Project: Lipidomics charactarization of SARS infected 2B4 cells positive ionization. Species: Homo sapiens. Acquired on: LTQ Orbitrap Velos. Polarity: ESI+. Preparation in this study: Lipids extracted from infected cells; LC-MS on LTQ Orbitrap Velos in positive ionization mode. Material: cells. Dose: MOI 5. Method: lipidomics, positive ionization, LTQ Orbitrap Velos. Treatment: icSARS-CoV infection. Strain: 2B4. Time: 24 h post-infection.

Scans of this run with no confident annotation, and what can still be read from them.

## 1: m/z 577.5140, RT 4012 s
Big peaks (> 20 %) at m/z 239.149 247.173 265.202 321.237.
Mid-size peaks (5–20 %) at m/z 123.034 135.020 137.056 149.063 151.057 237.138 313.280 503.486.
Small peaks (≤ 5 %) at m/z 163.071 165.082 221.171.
Best ion formula, uncertain: C37H69O4+. This scan alone may not settle the call.

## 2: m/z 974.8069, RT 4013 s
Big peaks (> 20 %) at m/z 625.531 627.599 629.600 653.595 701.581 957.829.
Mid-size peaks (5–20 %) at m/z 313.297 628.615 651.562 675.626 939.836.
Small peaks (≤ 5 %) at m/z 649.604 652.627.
Best ion formula, uncertain: C63H108NO6+.

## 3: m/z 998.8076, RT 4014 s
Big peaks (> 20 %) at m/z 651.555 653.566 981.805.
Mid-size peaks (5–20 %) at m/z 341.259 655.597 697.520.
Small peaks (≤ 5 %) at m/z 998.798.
Ion formula C65H108NO6+; adduct and structure open. Likely class: Glycerolipids. This scan alone may not settle the call. (p = 0.95).
Peaks: m/z 998.798 C65H108NO6+ precursor | m/z 981.805 C65H107NO5+• | m/z 697.520 C43H71NO6+• | m/z 655.597 C44H79O3+ | m/z 653.566 C40H77O6+ | m/z 651.555 C43H73NO3+•

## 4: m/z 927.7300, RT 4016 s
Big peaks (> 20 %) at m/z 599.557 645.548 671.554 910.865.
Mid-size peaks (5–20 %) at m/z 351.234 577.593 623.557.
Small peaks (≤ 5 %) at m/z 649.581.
Best ion formula, uncertain: C59H100NaO6+.
Peaks: m/z 623.557 C39H75O5+ | m/z 599.557 C37H75O5+

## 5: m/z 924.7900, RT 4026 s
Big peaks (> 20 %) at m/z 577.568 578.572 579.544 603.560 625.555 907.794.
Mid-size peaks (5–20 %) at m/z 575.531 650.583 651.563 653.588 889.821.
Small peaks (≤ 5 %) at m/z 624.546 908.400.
Best ion formula, uncertain: C59H106NO6+. This scan alone may not settle the call. (p = 0.72).
Peaks: m/z 907.794 C59H105NO5+• | m/z 650.583 C44H76NO2+ | m/z 579.544 C41H71O+ | m/z 578.572 C42H74+• | m/z 577.568 C42H73+

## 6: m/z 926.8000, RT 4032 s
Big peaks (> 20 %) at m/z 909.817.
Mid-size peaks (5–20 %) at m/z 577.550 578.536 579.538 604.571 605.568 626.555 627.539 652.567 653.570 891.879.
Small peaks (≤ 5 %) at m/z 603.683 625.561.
Best ion formula, uncertain: C59H106NO6+. The selected precursor is its M+2 isotope peak.

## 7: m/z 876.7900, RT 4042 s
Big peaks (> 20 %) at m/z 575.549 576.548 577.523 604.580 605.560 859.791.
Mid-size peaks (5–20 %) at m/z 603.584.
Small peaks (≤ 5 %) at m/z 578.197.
Ion formula C55H106NO6+; adduct and structure open. This scan alone may not settle the call.

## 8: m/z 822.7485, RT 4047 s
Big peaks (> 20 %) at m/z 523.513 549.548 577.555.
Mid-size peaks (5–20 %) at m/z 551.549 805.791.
Ion formula C51H100NO6+; adduct and structure open. This scan alone may not settle the call.

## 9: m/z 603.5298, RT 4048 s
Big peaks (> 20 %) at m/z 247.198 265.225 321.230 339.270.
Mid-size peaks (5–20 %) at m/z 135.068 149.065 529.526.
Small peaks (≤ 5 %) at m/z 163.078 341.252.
Best ion formula, uncertain: C39H71O4+. This scan alone may not settle the call. Much of the strong signal is not assigned to this ion.

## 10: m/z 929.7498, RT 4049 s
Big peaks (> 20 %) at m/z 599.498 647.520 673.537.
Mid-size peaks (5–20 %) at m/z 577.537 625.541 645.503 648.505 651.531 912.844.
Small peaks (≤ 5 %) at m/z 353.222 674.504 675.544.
Best ion formula, uncertain: C59H102NaO6+.
Peaks: m/z 673.537 C42H73O6+ | m/z 651.531 C43H71O4+ | m/z 647.520 C40H71O6+

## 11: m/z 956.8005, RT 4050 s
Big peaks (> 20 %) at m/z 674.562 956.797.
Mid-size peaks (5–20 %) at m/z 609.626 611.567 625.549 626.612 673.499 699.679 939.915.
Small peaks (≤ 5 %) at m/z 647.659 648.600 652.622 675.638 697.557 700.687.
Best ion formula, uncertain: C63H106NO5+. This scan alone may not settle the call.

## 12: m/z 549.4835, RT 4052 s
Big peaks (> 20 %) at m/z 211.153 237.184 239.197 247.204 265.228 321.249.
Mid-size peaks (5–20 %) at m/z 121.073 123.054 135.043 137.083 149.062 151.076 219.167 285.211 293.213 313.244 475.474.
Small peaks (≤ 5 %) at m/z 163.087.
Best ion formula, uncertain: C35H65O4+. This scan alone may not settle the call.

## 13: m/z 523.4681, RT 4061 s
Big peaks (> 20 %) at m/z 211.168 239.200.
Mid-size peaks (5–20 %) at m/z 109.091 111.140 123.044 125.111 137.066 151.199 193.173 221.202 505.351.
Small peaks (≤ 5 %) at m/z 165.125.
Best ion formula, uncertain: C33H63O4+.
Peaks: m/z 211.168 C13H23O2+ | m/z 165.125 C11H17O+ | m/z 123.044 C7H7O2+

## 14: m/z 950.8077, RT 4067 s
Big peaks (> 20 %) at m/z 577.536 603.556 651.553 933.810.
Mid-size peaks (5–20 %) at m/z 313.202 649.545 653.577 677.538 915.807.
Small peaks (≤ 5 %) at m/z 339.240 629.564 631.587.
Ion formula C61H108NO6+; adduct and structure open. This scan alone may not settle the call. (p = 0.96).
Peaks: m/z 933.810 C61H107NO5+• | m/z 651.553 C40H75O6+ | m/z 629.564 C38H77O6+ | m/z 603.556 C39H73NO3+•

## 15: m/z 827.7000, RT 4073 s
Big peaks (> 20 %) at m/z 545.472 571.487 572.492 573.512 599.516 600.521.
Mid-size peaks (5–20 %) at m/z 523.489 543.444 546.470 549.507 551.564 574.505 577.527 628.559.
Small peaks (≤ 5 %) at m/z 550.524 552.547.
Best ion formula, uncertain: C51H96NaO6+. This scan alone may not settle the call.
